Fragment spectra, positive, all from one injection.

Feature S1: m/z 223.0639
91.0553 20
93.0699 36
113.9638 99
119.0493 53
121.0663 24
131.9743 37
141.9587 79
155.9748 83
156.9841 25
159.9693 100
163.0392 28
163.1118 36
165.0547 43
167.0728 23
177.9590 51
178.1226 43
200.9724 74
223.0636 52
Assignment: By mass alone: 93.0699 C7H9+. Elutes at 2.3 min.

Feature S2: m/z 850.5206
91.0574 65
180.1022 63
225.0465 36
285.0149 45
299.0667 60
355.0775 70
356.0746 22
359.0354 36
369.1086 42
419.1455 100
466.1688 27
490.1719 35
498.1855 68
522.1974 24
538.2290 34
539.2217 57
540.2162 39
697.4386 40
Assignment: No confident match or formula. Elutes at 6.3 min.

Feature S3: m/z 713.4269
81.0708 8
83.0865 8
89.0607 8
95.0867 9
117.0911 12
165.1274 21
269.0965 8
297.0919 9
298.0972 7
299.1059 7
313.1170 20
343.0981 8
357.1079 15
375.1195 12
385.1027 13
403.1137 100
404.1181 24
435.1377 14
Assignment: By mass alone: 89.0607 C4H9O2+, 83.0865 C6H11+, 81.0708 C6H9+. Elutes at 6.1 min.

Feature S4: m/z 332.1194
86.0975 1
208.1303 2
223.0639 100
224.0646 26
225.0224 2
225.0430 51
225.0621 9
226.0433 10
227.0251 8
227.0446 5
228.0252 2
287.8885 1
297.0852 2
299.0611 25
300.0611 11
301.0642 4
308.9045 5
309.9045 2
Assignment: Reads as siloxane background ion. Elutes at 1.6 min.

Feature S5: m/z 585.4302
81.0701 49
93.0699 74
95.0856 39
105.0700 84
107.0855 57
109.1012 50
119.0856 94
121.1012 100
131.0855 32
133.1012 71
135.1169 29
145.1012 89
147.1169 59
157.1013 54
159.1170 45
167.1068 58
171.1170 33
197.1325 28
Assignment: [M+H]+ of C40H56O3; best candidate, uncertain: Antheraxanthin, CC(C=CC=C(C)C=CC1=C(C)CC(O)CC1(C)C)=CC=CC=C(C)C=CC=C(C)C=CC12OC1(C)CC(O)CC2(C)C. Elutes at 6.0 min.
Fragment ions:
81.0701 = C6H9+
93.0699 = C7H9+
95.0856 = C7H11+
105.0700 = C8H9+
107.0855 = C8H11+
109.1012 = C8H13+
119.0856 = C9H11+
131.0855 = C10H11+
133.1012 = C10H13+
135.1169 = C10H15+
145.1012 = C11H13+
147.1169 = C11H15+
157.1013 = C12H13+
159.1170 = C12H15+
167.1068 = C10H15O2+
171.1170 = C13H15+
197.1325 = C15H17+
Chance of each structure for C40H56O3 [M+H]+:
0.52 Antheraxanthin, CC(C=CC=C(C)C=CC1=C(C)CC(O)CC1(C)C)=CC=CC=C(C)C=CC=C(C)C=CC12OC1(C)CC(O)CC2(C)C
0.14 Flavoxanthin, CC(C=CC=C(C)C=CC1C(C)=CC(O)CC1(C)C)=CC=CC=C(C)C=CC=C(C)C1C=C2C(C)(C)CC(O)CC2(C)O1
0.07 CC(C=CC=C(C)C=CC1C(C)=CC(O)CC1(C)C)=CC=CC=C(C)C=CC=C(C)C=CC1(O)C(C)=CC(O)CC1(C)C
0.27 other

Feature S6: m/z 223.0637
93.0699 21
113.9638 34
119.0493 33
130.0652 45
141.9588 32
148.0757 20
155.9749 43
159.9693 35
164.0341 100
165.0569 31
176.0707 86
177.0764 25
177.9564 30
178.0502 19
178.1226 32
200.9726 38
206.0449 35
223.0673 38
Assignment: By mass alone: 130.0652 C9H8N+, 93.0699 C7H9+. Often a marker: 130.0652 (indole methylene); isomers are possible. Elutes at 1.9 min.

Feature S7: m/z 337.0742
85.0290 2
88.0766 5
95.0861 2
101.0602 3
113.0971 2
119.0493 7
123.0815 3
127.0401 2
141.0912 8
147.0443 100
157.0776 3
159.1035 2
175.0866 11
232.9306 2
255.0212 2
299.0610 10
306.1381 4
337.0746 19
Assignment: Formula candidates: C18H14N2O3P+ (80% of fragment height). Elutes at 1.7 min.

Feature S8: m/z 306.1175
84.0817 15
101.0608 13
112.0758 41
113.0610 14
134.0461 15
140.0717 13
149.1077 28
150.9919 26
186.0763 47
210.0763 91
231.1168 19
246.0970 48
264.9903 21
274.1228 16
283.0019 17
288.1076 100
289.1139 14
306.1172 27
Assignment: Ion C12H20NO8+, likely [M+H]+ of C12H19NO8; structure open. Elutes at 1.7 min.
Fragment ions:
84.0817 = C5H10N+
101.0608 = C5H9O2+
112.0758 = C6H10NO+
140.0717 = C7H10NO2+
186.0763 = C8H12NO4+
210.0763 = C10H12NO4+
246.0970 = C10H16NO6+
288.1076 = C12H18NO7+
306.1172 = precursor

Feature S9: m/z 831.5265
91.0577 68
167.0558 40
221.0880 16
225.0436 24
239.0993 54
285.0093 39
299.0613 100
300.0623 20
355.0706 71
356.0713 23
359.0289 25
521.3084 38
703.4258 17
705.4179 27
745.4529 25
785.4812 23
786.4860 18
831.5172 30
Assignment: No confident match or formula. Elutes at 5.9 min.

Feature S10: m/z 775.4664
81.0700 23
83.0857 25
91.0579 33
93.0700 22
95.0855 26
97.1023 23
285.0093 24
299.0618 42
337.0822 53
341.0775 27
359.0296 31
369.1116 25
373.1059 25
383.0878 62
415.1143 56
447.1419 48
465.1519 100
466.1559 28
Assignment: By mass alone: 95.0855 C7H11+, 93.0700 C7H9+, 83.0857 C6H11+, 81.0700 C6H9+. Elutes at 6.1 min.

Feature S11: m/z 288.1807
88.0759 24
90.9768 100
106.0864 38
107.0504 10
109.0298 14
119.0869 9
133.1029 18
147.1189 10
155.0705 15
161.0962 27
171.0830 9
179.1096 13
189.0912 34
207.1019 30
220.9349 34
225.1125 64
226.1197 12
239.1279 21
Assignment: Ion formula probably C14H26NO5+. Elutes at 4.6 min.
Fragment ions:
88.0759 = C4H10NO+
106.0864 = C4H12NO2+
155.0705 = C8H11O3+
161.0962 = C11H13O+
189.0912 = C12H13O2+
207.1019 = C12H15O3+
225.1125 = C12H17O4+
226.1197 = C12H18O4+•
239.1279 = C13H19O4+

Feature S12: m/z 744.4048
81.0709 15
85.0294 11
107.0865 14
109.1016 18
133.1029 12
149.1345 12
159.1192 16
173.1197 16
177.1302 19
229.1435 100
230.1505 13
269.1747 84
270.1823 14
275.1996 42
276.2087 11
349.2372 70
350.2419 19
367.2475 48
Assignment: Ion C33H62NO17+, likely [M+NH4]+ of C33H58O17; structure open. Elutes at 3.0 min.
Fragment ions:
81.0709 = C6H9+
85.0294 = C4H5O2+
107.0865 = C8H11+
109.1016 = C8H13+
173.1197 = C12H15N+•
229.1435 = C12H21O4+
269.1747 = C15H25O4+
275.1996 = C18H27O2+
276.2087 = C18H28O2+•
349.2372 = C21H33O4+
367.2475 = C21H35O5+

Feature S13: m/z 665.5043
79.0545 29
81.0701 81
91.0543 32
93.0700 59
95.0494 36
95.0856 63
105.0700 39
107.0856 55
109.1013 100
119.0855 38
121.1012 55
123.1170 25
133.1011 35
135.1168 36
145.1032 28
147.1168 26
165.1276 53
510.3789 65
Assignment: By mass alone: 147.1168 C11H15+, 135.1168 C10H15+, 133.1011 C10H13+, 123.1170 C9H15+, 119.0855 C9H11+, 109.1013 C8H13+, 107.0856 C8H11+, 105.0700 C8H9+, 95.0856 C7H11+, 95.0494 C6H7O+, 93.0700 C7H9+, 91.0543 C7H7+, 81.0701 C6H9+, 79.0545 C6H7+. Often a marker: 91.0543 (benzyl or tropylium); isomers are possible. Elutes at 6.0 min.

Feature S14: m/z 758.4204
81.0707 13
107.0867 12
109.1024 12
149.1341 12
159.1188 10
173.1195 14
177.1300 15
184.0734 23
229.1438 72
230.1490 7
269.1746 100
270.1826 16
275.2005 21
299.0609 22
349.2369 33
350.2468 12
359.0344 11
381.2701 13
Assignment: By mass alone: 81.0707 C6H9+. Elutes at 3.3 min.

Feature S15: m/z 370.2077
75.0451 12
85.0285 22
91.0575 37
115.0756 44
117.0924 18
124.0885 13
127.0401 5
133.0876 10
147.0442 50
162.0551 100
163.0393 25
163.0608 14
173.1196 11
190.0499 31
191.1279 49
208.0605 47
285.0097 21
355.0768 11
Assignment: By mass alone: 115.0756 C6H11O2+, 85.0285 C4H5O2+, 75.0451 C3H7O2+. Elutes at 1.6 min.

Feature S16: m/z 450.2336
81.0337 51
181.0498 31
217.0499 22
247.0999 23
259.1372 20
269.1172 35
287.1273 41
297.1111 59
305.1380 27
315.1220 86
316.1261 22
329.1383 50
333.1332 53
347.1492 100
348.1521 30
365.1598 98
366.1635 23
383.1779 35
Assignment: By mass alone: 81.0337 C5H5O+. Elutes at 3.6 min.

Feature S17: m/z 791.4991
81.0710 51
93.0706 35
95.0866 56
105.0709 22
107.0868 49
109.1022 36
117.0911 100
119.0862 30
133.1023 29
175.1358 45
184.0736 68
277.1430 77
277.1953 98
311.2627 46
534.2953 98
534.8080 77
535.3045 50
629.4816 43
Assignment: By mass alone: 119.0862 C9H11+, 109.1022 C8H13+, 105.0709 C8H9+, 95.0866 C7H11+, 93.0706 C7H9+. Elutes at 5.1 min.

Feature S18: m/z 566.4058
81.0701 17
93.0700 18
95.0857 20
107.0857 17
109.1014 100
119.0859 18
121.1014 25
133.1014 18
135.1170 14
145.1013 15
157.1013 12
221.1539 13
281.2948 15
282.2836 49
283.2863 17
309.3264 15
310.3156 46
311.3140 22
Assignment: By mass alone: 157.1013 C12H13+, 145.1013 C11H13+, 135.1170 C10H15+, 133.1014 C10H13+, 119.0859 C9H11+, 109.1014 C8H13+, 107.0857 C8H11+, 95.0857 C7H11+, 93.0700 C7H9+, 81.0701 C6H9+. Elutes at 5.9 min.

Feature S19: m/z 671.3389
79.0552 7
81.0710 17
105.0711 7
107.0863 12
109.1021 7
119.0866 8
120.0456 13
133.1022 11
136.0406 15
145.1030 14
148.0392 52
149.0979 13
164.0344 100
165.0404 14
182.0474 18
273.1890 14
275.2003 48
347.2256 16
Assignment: By mass alone: 133.1022 C10H13+, 119.0866 C9H11+, 109.1021 C8H13+, 107.0863 C8H11+, 79.0552 C6H7+. Elutes at 3.8 min.

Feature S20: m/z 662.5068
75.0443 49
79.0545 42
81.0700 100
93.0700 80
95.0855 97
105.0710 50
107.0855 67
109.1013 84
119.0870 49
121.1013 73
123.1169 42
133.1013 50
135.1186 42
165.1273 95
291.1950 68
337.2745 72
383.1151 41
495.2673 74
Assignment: By mass alone: 133.1013 C10H13+, 123.1169 C9H15+, 109.1013 C8H13+, 107.0855 C8H11+, 95.0855 C7H11+, 93.0700 C7H9+, 81.0700 C6H9+, 79.0545 C6H7+, 75.0443 C3H7O2+. Elutes at 6.1 min.

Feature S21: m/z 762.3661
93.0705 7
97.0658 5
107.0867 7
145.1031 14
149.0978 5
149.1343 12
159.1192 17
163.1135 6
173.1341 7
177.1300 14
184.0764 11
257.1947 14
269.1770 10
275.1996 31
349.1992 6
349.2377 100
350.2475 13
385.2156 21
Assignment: By mass alone: 97.0658 C6H9O+, 93.0705 C7H9+. Elutes at 3.6 min.

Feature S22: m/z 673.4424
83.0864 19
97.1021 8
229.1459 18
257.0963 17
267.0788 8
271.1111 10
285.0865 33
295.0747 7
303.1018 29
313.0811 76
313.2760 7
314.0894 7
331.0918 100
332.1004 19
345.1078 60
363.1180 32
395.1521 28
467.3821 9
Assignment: Formula candidates: C38H61N2O8+ (91% of fragment height). By mass alone: 97.1021 C7H13+, 83.0864 C6H11+. Elutes at 6.2 min.

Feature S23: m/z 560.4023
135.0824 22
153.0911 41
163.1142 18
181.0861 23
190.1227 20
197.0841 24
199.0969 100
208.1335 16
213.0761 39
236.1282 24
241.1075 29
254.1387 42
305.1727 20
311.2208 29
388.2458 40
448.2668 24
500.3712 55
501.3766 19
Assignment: Not annotated. Elutes at 5.9 min.

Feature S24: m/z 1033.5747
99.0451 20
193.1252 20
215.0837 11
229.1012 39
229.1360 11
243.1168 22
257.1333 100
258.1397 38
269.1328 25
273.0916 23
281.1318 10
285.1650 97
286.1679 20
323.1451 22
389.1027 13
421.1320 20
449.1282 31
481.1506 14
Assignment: By mass alone: 99.0451 C5H7O2+. Elutes at 6.5 min.

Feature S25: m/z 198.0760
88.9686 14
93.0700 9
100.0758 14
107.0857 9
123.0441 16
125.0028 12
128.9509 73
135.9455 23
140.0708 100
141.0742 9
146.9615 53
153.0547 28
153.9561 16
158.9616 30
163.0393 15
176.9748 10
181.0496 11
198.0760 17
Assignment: Ion formula probably C9H12NO4+. This scan alone may not settle the call. Much of the strong signal is not assigned to this ion. Elutes at 1.7 min.

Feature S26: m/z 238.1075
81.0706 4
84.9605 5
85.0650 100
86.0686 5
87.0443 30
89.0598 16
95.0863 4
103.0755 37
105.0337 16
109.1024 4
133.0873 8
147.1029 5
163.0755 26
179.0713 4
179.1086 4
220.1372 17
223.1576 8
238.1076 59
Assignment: Ion formula probably C12H16NO4+. Elutes at 2.3 min.
Fragment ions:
81.0706 = C6H9+
85.0650 = C5H9O+
87.0443 = C4H7O2+
89.0598 = C4H9O2+
103.0755 = C5H11O2+
105.0337 = C7H5O+
163.0755 = C10H11O2+
238.1076 = precursor

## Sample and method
Organism or sample type: Zea mays with Bacillus subtilis
Mass spectrometer: Q-Exactive
Preparation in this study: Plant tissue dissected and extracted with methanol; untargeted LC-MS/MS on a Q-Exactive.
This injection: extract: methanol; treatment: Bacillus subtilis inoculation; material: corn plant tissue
Project: Corn-Bacillus Interaction V
Keywords: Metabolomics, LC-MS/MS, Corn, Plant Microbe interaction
